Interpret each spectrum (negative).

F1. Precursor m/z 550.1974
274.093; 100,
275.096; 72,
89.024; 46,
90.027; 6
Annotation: Ion formula probably C22H33N2O14-. The selected precursor is its M+1 isotope peak. tR 181 s. Energy setting: 35.

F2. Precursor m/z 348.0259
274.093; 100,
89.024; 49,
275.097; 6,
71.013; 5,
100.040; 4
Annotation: Not annotated. tR 181 s. Energy setting: 35.

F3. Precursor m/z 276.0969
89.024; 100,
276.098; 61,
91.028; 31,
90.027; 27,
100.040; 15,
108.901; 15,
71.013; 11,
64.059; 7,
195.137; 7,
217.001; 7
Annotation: Unassigned. tR 181 s. Energy setting: 35.

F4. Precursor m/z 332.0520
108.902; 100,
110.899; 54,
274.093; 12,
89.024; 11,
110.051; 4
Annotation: Ion formula probably C11H16ClNNaO7-. This ion alone may not settle the call. Some main peaks are unassigned, so the spectrum may be mixed. The spectrum may be mixed. tR 184 s. Energy setting: 35.

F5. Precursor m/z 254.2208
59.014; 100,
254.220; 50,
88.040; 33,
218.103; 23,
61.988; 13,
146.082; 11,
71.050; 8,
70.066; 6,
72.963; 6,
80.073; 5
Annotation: Ion formula probably C16H29O2-. The selected precursor is its M+1 isotope peak. The spectrum may be mixed. tR 193 s. Energy setting: 35.

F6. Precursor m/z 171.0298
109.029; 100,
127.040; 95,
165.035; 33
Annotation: Likely formula C7H8O5 ([M-H]-, ion C7H7O5-). The spectrum may be mixed. tR 195 s. Energy setting: 35.
Candidates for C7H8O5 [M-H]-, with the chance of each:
  3-dehydroshikimate, O=C(O)C1=CC(=O)C(O)C(O)C1, p=0.26
  3,4-dihydroxy-5-oxocyclohex-3-ene-1-carboxylic acid, O=C1CC(C(=O)O)CC(O)=C1O, p=0.08
  3,4,5-trihydroxycyclohexa-1,3-diene-1-carboxylic acid, O=C(O)C1=CC(O)=C(O)C(O)C1, p=0.07
  3,4,5-trihydroxycyclohexa-1,5-diene-1-carboxylic acid, O=C(O)C1=CC(O)C(O)C(O)=C1, p=0.07
  none of these, p=0.52
Annotated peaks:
  109.029: C6H5O2- (CH2O3 lost)
  127.040: C6H7O3- (CO2 lost)

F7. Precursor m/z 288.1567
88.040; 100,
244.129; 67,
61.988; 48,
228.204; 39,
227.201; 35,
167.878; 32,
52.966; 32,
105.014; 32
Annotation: Ion formula probably C12H22N3O5-. tR 196 s. Energy setting: 35.
Annotated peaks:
  88.040: C3H6NO2-
  244.129: C10H18N3O4- (C2H4O lost)

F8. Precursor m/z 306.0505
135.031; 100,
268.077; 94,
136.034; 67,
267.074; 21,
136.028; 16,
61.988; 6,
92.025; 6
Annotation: Unknown. tR 216 s. Energy setting: 35.

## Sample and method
Sample origin: Vibrio cholerae
Acquired on: Thermo Fusion Orbitrap
Material: bacterial cells
Method: hilic neg
Strain: N16961 background
Sample: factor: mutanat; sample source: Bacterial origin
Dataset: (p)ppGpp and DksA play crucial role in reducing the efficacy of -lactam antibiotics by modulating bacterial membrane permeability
